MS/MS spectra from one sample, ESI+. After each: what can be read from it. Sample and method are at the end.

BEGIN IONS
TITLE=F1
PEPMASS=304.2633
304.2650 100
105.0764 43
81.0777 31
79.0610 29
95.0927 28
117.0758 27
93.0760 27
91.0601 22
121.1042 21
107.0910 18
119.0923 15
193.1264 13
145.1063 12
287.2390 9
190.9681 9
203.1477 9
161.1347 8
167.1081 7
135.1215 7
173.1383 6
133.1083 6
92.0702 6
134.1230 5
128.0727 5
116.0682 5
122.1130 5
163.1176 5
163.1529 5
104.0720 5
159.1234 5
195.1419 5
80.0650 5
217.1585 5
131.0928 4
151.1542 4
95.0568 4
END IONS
Best ion formula, uncertain: C20H34NO+. This scan alone may not settle the call. Some main peaks are unassigned, so the spectrum may be mixed. tR 248 s.

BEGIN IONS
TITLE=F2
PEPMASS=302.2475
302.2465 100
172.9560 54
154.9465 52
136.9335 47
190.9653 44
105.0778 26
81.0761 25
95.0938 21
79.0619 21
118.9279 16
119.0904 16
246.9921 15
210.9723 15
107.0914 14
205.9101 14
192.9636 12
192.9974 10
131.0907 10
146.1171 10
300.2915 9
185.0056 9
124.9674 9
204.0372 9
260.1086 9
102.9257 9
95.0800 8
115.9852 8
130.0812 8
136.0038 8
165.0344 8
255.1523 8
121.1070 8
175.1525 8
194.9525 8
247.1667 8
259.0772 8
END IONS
Best ion formula, uncertain: C20H32NO+. This scan alone may not settle the call. Some main peaks are unassigned, so the spectrum may be mixed. tR 239 s.

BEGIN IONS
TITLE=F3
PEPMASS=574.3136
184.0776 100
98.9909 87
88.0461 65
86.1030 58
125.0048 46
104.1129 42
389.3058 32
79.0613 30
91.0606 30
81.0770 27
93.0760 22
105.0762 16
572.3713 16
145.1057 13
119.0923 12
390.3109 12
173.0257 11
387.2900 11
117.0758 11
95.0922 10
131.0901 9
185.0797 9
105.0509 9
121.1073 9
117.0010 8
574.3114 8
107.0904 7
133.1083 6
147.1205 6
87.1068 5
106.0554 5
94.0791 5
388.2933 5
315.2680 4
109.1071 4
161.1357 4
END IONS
Best ion formula, uncertain: C28H49NO9P+. This scan alone may not settle the call. Some main peaks are unassigned, so the spectrum may be mixed. tR 229 s.

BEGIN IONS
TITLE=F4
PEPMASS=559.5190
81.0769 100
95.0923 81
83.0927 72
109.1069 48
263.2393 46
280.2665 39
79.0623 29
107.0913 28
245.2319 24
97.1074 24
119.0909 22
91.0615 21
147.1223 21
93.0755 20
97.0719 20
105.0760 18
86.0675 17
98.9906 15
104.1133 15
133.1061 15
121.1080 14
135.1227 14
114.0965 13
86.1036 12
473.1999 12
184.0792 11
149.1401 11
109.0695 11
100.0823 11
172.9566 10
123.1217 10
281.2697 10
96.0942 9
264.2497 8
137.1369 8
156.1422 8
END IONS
Best ion formula, uncertain: C36H67N2O2+. Another ion of the same compound would help confirm this. Some main peaks are unassigned, so the spectrum may be mixed. tR 237 s.

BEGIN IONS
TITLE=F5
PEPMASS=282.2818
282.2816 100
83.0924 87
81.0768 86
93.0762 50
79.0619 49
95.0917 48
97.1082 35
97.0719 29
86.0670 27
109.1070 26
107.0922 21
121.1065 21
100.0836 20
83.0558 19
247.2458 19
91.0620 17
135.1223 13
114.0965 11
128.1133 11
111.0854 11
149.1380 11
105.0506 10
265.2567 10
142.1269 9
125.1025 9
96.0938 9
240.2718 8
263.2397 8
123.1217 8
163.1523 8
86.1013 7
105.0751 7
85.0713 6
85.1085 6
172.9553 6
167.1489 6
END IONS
Losses from the precursor: NH3 to 265.2567, H2O + NH3 to 247.2458. No formula scored well. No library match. tR 243 s.

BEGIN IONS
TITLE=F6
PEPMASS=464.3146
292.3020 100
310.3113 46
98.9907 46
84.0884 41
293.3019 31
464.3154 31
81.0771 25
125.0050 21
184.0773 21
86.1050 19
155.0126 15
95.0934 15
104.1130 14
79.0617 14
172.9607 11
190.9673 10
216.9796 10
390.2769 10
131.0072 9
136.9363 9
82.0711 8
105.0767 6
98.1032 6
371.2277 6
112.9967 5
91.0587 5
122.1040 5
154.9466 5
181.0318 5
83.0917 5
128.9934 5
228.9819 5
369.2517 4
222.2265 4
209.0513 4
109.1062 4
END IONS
Likely the lipid LPE O-18:2 (C23H46NO6P, [M+H]+). tR 218 s.

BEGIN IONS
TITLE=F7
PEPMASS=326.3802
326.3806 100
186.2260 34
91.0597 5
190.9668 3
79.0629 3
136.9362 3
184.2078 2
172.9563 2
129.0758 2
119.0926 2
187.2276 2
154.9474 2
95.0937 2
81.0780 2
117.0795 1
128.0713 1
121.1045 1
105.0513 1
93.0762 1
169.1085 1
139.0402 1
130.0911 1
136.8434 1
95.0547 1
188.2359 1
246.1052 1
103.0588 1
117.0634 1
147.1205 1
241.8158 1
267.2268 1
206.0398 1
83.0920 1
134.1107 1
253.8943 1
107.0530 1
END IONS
Ion formula C22H48N+; adduct and structure open. This scan alone may not settle the call. tR 222 s.

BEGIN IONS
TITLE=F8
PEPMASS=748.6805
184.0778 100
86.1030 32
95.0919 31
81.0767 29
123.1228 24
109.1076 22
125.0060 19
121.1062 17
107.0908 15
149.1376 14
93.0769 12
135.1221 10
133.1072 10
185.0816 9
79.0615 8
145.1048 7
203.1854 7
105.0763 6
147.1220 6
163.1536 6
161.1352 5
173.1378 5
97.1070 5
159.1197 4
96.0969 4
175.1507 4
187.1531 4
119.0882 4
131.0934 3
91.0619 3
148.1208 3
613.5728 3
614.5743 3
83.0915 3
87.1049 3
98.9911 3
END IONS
Best ion formula, uncertain: C47H90NO5+. Some main peaks are unassigned, so the spectrum may be mixed. tR 258 s.

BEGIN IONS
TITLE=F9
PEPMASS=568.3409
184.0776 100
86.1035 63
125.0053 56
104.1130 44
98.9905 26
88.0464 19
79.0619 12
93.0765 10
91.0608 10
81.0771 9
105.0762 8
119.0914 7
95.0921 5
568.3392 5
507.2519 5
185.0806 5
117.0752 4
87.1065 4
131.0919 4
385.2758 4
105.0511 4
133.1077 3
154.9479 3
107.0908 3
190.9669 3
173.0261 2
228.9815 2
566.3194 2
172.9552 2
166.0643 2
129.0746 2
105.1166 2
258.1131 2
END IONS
Tentatively the lipid LPC 22:6 (C30H50NO7P, [M+H]+). Some main peaks are unassigned, so the spectrum may be mixed. tR 224 s.

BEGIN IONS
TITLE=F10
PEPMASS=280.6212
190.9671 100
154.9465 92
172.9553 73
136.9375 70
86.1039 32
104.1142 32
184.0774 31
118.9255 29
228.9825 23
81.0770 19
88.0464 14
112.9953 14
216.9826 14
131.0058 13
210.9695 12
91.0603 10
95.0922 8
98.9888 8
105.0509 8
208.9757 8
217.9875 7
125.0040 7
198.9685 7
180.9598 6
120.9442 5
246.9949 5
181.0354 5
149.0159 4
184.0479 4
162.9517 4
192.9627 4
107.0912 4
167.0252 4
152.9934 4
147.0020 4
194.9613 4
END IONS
Reads as inorganic or metal-containing ion. (p = 0.80). tR 219 s.

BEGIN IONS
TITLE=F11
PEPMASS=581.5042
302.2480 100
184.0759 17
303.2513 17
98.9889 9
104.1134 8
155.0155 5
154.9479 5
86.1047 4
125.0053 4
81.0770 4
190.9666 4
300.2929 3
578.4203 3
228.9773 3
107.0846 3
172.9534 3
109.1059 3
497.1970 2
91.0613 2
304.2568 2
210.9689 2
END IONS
Best ion formula, uncertain: C36H66N2NaO2+. The call may need more than this one scan. (p = 0.59). tR 238 s.

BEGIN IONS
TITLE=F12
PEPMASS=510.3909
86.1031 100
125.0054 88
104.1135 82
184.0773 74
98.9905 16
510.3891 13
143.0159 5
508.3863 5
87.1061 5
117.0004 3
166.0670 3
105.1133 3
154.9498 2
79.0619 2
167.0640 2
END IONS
Ion formula C26H57NO6P+; adduct and structure open. Some main peaks are unassigned, so the spectrum may be mixed. tR 228 s.

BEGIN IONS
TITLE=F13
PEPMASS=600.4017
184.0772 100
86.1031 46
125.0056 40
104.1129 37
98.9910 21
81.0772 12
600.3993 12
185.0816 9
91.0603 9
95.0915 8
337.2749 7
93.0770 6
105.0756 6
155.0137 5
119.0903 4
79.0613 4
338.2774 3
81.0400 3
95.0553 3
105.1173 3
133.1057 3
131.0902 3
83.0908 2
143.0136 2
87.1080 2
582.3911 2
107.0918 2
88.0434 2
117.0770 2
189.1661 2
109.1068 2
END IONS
C32H59NO7P+; most likely C32H58NO7P as [M+H]+. No structure assigned. Some main peaks are unassigned, so the spectrum may be mixed. tR 227 s.

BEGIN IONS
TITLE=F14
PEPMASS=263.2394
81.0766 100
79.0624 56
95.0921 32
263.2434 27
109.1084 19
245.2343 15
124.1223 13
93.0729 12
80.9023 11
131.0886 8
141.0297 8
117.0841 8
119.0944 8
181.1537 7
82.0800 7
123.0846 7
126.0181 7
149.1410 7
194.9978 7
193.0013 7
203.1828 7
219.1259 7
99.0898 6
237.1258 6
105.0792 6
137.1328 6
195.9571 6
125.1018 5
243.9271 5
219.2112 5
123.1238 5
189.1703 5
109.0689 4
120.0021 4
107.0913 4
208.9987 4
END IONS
Best ion formula, uncertain: C18H31O+. This scan alone may not settle the call. Some main peaks are unassigned, so the spectrum may be mixed. tR 236 s.

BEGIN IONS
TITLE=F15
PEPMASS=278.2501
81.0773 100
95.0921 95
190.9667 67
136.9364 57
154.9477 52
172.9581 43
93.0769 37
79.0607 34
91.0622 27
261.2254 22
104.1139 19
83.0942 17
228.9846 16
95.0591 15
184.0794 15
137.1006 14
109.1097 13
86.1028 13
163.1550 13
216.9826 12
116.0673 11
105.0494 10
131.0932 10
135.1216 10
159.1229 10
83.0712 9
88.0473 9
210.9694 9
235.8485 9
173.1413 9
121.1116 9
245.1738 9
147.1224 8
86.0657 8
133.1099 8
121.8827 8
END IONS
Best ion formula, uncertain: C18H32NO+. This scan alone may not settle the call. Some main peaks are unassigned, so the spectrum may be mixed. tR 230 s.

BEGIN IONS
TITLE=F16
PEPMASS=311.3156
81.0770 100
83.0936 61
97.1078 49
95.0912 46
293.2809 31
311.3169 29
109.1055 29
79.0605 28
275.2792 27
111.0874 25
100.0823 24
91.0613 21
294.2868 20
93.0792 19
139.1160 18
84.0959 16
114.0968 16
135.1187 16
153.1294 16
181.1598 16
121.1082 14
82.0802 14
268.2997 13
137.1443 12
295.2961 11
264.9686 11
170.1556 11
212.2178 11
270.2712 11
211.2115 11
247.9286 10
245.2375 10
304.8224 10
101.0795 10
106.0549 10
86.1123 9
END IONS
No formula scored well. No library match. tR 263 s.

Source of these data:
Source: Mus musculus
Acquired on: impact
Study design: Mouse ears were infected intradermally with Leishmania major or left uninfected, and tissue from the lesion center and the surrounding edge was collected 8 weeks later. The study asks how infection changes host tissue metabolite profiles, mainly glycerophosphocholines.
Preparation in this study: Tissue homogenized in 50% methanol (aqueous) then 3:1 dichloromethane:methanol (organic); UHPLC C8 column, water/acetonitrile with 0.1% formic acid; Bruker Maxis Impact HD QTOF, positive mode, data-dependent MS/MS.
Treatment: Leishmania major infection
Material: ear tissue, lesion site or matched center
Time: 8 weeks post-infection
Extract: aqueous (50% methanol)
Project: Leishmania major ear infection Apr 2017
Tags: cutaneous leishmaniasis, ear
Repository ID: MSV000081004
